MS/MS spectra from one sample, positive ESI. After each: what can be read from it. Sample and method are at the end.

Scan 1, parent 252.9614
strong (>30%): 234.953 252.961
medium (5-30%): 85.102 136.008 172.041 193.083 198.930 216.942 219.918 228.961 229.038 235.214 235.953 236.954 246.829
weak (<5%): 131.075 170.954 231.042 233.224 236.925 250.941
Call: Reads as inorganic or metal-containing ion. Estimated probability 0.80. RT = 1.8 min

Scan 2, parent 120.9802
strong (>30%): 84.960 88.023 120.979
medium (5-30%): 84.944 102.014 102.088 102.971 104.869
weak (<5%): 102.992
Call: Losses from the precursor: H2O to 102.971, 2 H2O to 84.960. Formula: undetermined. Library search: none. RT = 1.8 min

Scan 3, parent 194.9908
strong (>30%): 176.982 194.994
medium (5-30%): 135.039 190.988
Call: Reads as inorganic or metal-containing ion. Estimated probability 0.80. RT = 1.7 min

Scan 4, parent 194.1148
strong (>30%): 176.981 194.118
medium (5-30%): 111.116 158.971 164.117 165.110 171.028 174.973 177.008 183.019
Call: Reads as inorganic or metal-containing ion. A better scan would help confirm this. Estimated probability 0.71. RT = 1.7 min

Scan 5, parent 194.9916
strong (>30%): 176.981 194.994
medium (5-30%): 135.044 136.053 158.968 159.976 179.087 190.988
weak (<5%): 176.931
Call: Reads as inorganic or metal-containing ion. Estimated probability 0.80. RT = 1.7 min

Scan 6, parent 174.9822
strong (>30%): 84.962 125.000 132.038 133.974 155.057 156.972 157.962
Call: Reads as inorganic or metal-containing ion. A better scan would help confirm this. Estimated probability 0.78. RT = 1.7 min

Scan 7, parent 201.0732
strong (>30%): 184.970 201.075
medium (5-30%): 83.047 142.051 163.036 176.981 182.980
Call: Reads as inorganic or metal-containing ion. A better scan would help confirm this. Estimated probability 0.77. RT = 1.7 min

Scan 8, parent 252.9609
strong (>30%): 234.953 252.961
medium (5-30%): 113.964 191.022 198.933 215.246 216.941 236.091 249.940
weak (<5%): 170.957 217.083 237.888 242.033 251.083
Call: Reads as inorganic or metal-containing ion. A better scan would help confirm this. Estimated probability 0.72. RT = 1.8 min

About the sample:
Sample origin: Homo sapiens
Acquired on: maXis
Preparation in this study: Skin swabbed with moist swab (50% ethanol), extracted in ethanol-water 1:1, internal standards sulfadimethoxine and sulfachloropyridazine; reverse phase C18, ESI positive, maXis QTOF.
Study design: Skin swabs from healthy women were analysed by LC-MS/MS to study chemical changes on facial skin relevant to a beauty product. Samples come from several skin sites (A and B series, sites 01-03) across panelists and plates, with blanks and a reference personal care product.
Run details: method: C18 reverse phase, ESI positive, maXis; material: facial skin swab; extract: ethanol-water 1:1; clinical group: healthy
Project: Shiseido skin samples
MassIVE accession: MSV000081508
